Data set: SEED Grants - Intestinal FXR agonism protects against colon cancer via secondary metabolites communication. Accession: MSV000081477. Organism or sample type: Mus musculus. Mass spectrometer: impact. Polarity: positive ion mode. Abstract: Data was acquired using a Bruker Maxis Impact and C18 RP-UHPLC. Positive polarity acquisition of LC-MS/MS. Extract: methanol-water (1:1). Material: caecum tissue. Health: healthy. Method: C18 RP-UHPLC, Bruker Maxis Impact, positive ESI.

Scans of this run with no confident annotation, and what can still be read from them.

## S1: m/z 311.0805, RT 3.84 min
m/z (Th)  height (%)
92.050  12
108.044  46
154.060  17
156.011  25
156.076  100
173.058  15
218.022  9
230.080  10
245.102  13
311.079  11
Likely Sulfadimethoxine, COc1cc(NS(=O)(=O)c2ccc(N)cc2)nc(OC)n1 (C12H14N4O4S, [M+H]+). Estimated probability 0.78.
Annotated peaks: 311.079 = C12H15N4O4S+ (precursor) | 245.102 = C12H13N4O2+ (H2O2S lost) | 218.022 = C6H8N3O4S+ (C6H7N lost) | 173.058 = C9H7N3O+• | 156.076 = C6H10N3O2+ | 156.011 = C6H6NO2S+ | 154.060 = C6H8N3O2+ | 108.044 = C6H6NO+ | 92.050 = C6H6N+
Structure candidates for C12H14N4O4S [M+H]+, most likely first: Sulfadimethoxine, COc1cc(NS(=O)(=O)c2ccc(N)cc2)nc(OC)n1, p=0.78 | sulphamoprine, COc1cc(OC)nc(NS(=O)(=O)c2ccc(N)cc2)n1, p=0.09 | Sulfadoxine, COc1ncnc(NS(=O)(=O)c2ccc(N)cc2)c1OC, p=0.05 | not listed, p=0.08

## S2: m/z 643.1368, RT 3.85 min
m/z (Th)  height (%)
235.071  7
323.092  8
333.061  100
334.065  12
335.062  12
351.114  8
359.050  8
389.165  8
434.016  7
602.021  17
Ion formula probably C24H28N8NaO8S2+. A better scan would help confirm this. Estimated probability 0.76.

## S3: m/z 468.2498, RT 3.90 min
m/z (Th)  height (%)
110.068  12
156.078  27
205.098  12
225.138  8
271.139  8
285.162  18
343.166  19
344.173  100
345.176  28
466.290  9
Formula: undetermined. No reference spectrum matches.

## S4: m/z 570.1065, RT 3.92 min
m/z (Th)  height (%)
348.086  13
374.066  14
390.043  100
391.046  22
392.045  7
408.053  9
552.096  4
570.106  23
Ion formula probably C27H24NO11S+. Estimated probability 0.72.
Annotated peaks: 570.106 = C27H24NO11S+ (precursor) | 552.096 = C27H22NO10S+ (H2O lost) | 408.053 = C21H14NO6S+ | 390.043 = C21H12NO5S+ | 374.066 = C21H12NO6+ | 348.086 = C20H14NO5+
Structure candidates for C27H23NO11S [M+H]+, most likely first: O=C1OC2(c3ccc(O)cc3Oc3cc(O)ccc32)c2ccc(NC(=S)OCC3OC(O)C(O)C(O)C3O)cc21 (in silico), p=0.10 | not listed, p=0.90

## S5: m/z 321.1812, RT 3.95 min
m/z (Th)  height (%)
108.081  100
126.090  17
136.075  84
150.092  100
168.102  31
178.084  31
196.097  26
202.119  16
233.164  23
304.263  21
Ion formula probably C17H25N2O4+. Estimated probability 0.52.
Annotated peaks: 233.164 = C14H21N2O+ (C3H4O3 lost) | 196.097 = C10H14NO3+ | 168.102 = C9H14NO2+ | 150.092 = C9H12NO+ | 136.075 = C8H10NO+ | 108.081 = C7H10N+

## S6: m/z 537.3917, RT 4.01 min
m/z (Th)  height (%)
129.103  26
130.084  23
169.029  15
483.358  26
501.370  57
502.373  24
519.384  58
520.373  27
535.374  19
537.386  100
Precursor loses 2 H2O to 501.370, 3 H2O to 483.358. Small ions: 129.103 C6H13N2O+. Formula: undetermined. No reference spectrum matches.

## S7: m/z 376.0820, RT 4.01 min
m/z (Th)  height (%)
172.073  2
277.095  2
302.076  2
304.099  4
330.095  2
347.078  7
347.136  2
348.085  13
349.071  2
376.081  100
Ion formula probably C21H14NO6+. A better scan would help confirm this.

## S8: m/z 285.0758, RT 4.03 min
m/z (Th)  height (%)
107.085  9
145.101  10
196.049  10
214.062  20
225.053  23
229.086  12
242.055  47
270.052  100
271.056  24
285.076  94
Ion C16H13O5+, likely [M+H]+ of C16H12O5; structure open. Estimated probability 0.70.
Annotated peaks: 285.076 = C16H13O5+ (precursor) | 270.052 = C15H10O5+• | 229.086 = C14H13O3+ (C2O2 lost) | 214.062 = C13H10O3+•

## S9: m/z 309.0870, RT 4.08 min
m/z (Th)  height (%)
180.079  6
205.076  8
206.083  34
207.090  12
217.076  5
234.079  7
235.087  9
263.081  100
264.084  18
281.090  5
Likely Flazin, O=C(O)c1cc2c([nH]c3ccccc32)c(-c2ccc(CO)o2)n1 (C17H12N2O4, [M+H]+). Class: Harmala alkaloids. Estimated probability 0.81.
Annotated peaks: 281.090 = C16H13N2O3+ (CO lost) | 263.081 = C16H11N2O2+ (CH2O2 lost) | 217.076 = C15H9N2+ (C2H4O4 lost) | 206.083 = C14H10N2+• | 205.076 = C14H9N2+
Structure candidates for C17H12N2O4 [M+H]+, most likely first: Flazin, O=C(O)c1cc2c([nH]c3ccccc32)c(-c2ccc(CO)o2)n1, p=0.81 | not listed, p=0.19

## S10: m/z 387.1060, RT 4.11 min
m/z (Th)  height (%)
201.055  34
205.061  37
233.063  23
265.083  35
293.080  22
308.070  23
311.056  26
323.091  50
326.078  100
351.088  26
Tentatively DCA-CC, COc1cc(C2Oc3c(OC)cc(C=CC(=O)O)cc3C2C(=O)O)ccc1O or a related isomer (C20H18O8, [M+H]+). A better scan would help confirm this. Estimated probability 0.52.
Annotated peaks: 326.078 = C18H14O6+• | 323.091 = C19H15O5+ (CH2O2 + H2O lost) | 311.056 = C17H11O6+ (C3H8O2 lost) | 293.080 = C18H13O4+ (C2H6O4 lost)
Structure candidates for C20H18O8 [M+H]+, most likely first: DCA-CC, COc1cc(C2Oc3c(OC)cc(C=CC(=O)O)cc3C2C(=O)O)ccc1O, p=0.17 | COc1cc(C=C(C(=O)O)c2c(C=CC(=O)O)ccc(OC)c2O)ccc1O, p=0.09 | COc1cc(C=C(C(=O)O)C(=Cc2ccc(O)c(OC)c2)C(=O)O)ccc1O, p=0.04 | not listed, p=0.70

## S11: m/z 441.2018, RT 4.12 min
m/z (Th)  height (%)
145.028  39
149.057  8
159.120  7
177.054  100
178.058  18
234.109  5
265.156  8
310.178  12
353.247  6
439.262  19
Likely Diferuloyl putrescine, COc1cc(C=CC(=O)NCCCCNC(=O)C=Cc2ccc(O)c(OC)c2)ccc1O or a close isomer (C24H28N2O6, [M+H]+). Class: Cinnamic acids and derivatives. Estimated probability 0.76.
Annotated peaks: 310.178 = C20H24NO2+ | 177.054 = C10H9O3+ | 145.028 = C9H5O2+
Structure candidates for C24H28N2O6 [M+H]+, most likely first: Diferuloyl putrescine, COc1cc(C=CC(=O)NCCCCNC(=O)C=Cc2ccc(O)c(OC)c2)ccc1O, p=0.47 | not listed, p=0.53

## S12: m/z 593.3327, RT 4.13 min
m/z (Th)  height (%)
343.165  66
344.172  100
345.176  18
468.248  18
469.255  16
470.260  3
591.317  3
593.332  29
Ion C33H45N4O6+, likely [M+H]+ of C33H44N4O6; structure open. Class: Tetrapyrroles and derivatives. Estimated probability 0.74.
Annotated peaks: 593.332 = C33H45N4O6+ (precursor) | 469.255 = C26H35N3O5+• | 468.248 = C26H34N3O5+ | 344.172 = C19H24N2O4+• | 343.165 = C19H23N2O4+
Structure candidates for C33H44N4O6 [M+H]+, most likely first: CCC1=C(C)C(Cc2[nH]c(C=C3N=C(CC4NC(=O)C(C)C4CC)C(C)=C3CCC(=O)O)c(CCC(=O)O)c2C)NC1=O (in silico), p=0.16 | not listed, p=0.84

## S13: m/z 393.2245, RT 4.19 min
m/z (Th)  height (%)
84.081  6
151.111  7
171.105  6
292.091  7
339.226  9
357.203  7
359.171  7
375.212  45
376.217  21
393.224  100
Precursor loses 2 H2O to 357.203. Small ions: 151.111 C10H15O+, 84.081 C5H10N+. Formula: undetermined. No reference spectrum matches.

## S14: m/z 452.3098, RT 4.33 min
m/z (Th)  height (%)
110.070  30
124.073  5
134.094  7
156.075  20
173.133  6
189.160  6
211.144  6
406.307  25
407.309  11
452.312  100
The ion is C24H42N3O5+. A better scan would help confirm this.

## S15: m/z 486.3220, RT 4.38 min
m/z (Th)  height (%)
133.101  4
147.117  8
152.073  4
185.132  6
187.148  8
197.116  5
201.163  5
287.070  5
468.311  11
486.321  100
Ion formula probably C29H44NO5+. A better scan would help confirm this.
